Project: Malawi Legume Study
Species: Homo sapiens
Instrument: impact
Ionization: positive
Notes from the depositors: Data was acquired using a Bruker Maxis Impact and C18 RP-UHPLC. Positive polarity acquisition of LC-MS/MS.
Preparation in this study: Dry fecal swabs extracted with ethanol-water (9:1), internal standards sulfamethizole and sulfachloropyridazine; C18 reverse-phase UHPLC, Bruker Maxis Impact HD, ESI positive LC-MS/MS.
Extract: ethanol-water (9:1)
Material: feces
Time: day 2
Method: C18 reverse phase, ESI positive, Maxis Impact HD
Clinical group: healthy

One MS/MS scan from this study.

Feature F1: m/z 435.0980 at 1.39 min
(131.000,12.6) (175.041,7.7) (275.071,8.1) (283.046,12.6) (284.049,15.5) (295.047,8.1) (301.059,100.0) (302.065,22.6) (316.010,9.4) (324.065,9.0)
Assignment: Ranked ion formulas (unconfirmed): C21H20N2NaO5S+, score 0.39.
